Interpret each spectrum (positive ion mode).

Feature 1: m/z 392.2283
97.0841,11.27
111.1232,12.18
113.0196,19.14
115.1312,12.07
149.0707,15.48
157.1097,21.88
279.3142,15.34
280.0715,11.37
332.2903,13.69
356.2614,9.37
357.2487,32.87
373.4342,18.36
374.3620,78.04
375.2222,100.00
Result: Tentative composition C18H34NO8+. A better scan would help confirm this. Retention 512 s.

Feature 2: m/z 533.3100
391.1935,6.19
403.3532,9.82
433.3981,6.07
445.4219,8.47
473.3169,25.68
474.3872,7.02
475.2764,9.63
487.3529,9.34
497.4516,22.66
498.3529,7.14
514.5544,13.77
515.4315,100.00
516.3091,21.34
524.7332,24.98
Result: Tentative composition C28H46NaO8+. A better scan would help confirm this. Retention 513 s.

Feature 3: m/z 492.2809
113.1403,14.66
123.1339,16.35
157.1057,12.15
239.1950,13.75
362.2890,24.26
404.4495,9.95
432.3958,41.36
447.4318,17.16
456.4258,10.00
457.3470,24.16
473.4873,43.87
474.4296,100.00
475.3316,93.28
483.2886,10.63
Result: Tentative composition C23H42NO10+. A better scan would help confirm this. Retention 514 s.

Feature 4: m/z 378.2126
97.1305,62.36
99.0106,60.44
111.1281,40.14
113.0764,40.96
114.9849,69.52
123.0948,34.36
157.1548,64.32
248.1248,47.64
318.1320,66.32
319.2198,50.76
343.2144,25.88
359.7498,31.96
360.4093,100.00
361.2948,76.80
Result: Tentative composition C17H32NO8+. A better scan would help confirm this. Retention 516 s.

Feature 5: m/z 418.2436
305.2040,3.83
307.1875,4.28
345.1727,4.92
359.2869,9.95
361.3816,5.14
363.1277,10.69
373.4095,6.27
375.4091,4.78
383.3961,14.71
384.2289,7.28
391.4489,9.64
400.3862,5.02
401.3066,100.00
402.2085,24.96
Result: Tentative composition C20H36NO8+. A better scan would help confirm this. Much of the strong signal is not assigned to this ion. Retention 524 s.

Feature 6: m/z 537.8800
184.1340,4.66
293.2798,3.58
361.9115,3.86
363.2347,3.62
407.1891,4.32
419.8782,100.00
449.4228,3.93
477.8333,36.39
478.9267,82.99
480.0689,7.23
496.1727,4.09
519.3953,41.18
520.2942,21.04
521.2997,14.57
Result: Reads as inorganic or metal-containing ion. A better scan would help confirm this. Confidence 0.78. Retention 526 s.

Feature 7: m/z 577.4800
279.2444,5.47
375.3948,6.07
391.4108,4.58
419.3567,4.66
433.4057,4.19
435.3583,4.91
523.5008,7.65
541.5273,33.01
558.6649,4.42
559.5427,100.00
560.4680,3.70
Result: The ion is C36H65O5+. A better scan would help confirm this. Much of the strong signal is not assigned to this ion. Retention 528 s.

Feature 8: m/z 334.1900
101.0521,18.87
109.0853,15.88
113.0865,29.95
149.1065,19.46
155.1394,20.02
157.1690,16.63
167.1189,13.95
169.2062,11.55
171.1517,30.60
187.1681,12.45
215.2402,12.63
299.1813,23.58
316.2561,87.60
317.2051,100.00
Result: Low-mass fragments fit 167.1189 C9H15N2O+, 149.1065 C9H13N2+. No formula scored well. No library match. Retention 529 s.

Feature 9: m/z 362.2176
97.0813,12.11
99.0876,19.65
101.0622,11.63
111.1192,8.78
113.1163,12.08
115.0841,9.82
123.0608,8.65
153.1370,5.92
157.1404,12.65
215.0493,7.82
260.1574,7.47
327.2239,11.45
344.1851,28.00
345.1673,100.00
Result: The ion is C17H32NO7+. A better scan would help confirm this. Retention 530 s.

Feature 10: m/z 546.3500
146.9820,61.82 C2H5NaO4P+
341.3057,33.23 C21H41O3+
487.2799,100.00 C23H45NaO7P+
546.3541,34.81 precursor
Result: A weak lead: LPC 18:0, C26H54NO7P, [M+Na]+. Confidence 0.56. Retention 530 s.

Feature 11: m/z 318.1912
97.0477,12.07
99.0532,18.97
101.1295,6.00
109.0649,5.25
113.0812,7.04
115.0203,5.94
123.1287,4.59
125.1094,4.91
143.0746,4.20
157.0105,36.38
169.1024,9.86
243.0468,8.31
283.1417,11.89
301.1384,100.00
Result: The ion is C15H28NO6+. A better scan would help confirm this. Much of the strong signal is not assigned to this ion. Retention 531 s.

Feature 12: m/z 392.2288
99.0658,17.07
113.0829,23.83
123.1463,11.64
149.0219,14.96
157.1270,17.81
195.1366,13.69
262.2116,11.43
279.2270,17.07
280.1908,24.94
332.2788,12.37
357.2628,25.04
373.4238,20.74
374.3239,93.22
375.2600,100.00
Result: Tentative composition C18H34NO8+. A better scan would help confirm this. Retention 534 s.

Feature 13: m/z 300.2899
95.0854,10.42 C7H11+
97.1011,3.46
109.1012,9.49 C8H13+
123.1170,4.89 C9H15+
239.2374,9.05 C16H31O+
282.2795,29.10 C18H36NO+
283.2635,94.34 C18H35O2+
300.2899,100.00 precursor
Result: [M+H]+ of C18H37NO2; probably Palmitoylethanolamide, CCCCCCCCCCCCCCCC(=O)NCCO or a near isomer. Class: Organonitrogen compounds. Confidence 0.75. Retention 536 s.
Candidates for C18H37NO2 [M+H]+, with the chance of each: Palmitoylethanolamide, CCCCCCCCCCCCCCCC(=O)NCCO (75%); 2-aminoethyl hexadecanoate, CCCCCCCCCCCCCCCC(=O)OCCN (4%); not listed (21%)

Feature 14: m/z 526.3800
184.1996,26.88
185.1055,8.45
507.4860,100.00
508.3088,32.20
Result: Tentative composition C26H55NO7P+. The selected precursor is its M+2 isotope peak. Retention 548 s.

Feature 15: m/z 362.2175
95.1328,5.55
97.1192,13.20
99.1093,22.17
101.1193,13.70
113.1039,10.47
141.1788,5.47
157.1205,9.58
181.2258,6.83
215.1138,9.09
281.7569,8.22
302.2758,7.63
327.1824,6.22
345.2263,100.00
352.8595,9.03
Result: The ion is C17H32NO7+. A better scan would help confirm this. Retention 551 s.

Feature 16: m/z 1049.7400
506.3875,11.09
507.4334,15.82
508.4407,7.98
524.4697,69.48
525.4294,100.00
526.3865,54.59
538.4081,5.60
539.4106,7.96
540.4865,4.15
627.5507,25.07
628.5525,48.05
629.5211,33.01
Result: The ion is C52H109N2O14P2+. The selected precursor is its M+2 isotope peak. Retention 553 s.

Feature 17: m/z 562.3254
503.2520,100.00 C23H45KO7P+
506.3553,3.76
543.4879,9.90
544.5105,8.62
545.2720,5.98
Result: Probably LPC 18:0, C26H54NO7P, as [M+K]+. A better scan would help confirm this. Confidence 0.76. Retention 556 s.

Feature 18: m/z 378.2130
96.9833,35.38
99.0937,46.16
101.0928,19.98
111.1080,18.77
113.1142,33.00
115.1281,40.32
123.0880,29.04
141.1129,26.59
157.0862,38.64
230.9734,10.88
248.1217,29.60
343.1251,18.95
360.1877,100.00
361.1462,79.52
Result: Low-mass fragments fit 157.0862 C8H13O3+, 141.1129 C6H13N4+. No formula scored well. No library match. Retention 558 s.

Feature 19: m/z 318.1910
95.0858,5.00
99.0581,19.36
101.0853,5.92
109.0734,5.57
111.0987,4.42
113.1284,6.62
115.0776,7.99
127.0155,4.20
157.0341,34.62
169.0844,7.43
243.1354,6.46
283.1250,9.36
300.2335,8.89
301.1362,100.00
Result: The ion is C15H28NO6+. A better scan would help confirm this. Much of the strong signal is not assigned to this ion. Retention 559 s.

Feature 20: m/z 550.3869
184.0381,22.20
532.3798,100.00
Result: The ion is C28H57NO7P+. A better scan would help confirm this. Retention 561 s.

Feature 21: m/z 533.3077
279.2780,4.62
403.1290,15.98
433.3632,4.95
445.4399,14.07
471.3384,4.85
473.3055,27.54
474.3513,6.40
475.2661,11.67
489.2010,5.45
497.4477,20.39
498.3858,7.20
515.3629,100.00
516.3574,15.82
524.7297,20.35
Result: Tentative composition C28H46NaO8+. A better scan would help confirm this. Retention 565 s.

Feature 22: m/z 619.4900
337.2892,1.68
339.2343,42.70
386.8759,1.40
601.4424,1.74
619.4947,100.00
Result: Tentative composition C36H68NaO6+. A better scan would help confirm this. Retention 572 s.

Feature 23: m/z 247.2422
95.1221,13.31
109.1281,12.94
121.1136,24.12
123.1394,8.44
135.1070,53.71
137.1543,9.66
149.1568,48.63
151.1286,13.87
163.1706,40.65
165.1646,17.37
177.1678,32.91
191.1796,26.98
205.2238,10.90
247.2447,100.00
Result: Neutral losses: C4H8 to 191.1796. Low-mass fragments fit 165.1646 C12H21+. No formula scored well. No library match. Retention 581 s.

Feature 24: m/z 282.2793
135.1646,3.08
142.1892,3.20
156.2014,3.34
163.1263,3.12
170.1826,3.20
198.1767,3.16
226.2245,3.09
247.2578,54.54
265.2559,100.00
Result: The ion is C18H36NO+. A better scan would help confirm this. Retention 584 s.

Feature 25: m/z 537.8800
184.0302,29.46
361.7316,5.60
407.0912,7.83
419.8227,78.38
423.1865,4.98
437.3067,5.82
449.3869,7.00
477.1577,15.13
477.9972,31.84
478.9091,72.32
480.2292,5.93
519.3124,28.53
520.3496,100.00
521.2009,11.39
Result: Reads as inorganic or metal-containing ion. A better scan would help confirm this. Confidence 0.78. Retention 585 s.

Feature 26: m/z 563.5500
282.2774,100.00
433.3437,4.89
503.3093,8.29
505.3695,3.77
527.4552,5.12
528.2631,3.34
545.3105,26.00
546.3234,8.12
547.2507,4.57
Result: Tentative composition C36H71N2O2+. A better scan would help confirm this. Retention 587 s.

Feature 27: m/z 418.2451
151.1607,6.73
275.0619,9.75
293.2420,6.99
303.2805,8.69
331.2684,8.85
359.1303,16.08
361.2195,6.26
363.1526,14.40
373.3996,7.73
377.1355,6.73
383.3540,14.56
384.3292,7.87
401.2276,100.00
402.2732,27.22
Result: Tentative composition C20H36NO8+. A better scan would help confirm this. Much of the strong signal is not assigned to this ion. Retention 594 s.

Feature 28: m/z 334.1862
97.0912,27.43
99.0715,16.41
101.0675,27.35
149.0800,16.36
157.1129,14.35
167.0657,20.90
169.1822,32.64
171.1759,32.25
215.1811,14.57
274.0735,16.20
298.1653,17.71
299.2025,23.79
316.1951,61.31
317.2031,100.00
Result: The ion is C15H28NO7+. A better scan would help confirm this. Retention 597 s.

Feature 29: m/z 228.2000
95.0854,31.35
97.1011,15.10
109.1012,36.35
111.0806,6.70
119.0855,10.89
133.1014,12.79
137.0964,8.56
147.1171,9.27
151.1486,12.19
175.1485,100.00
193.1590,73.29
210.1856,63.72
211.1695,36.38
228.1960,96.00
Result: No formula scored well. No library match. Retention 598 s.

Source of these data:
Mass spectrometer: LTQ Velos ETD
Study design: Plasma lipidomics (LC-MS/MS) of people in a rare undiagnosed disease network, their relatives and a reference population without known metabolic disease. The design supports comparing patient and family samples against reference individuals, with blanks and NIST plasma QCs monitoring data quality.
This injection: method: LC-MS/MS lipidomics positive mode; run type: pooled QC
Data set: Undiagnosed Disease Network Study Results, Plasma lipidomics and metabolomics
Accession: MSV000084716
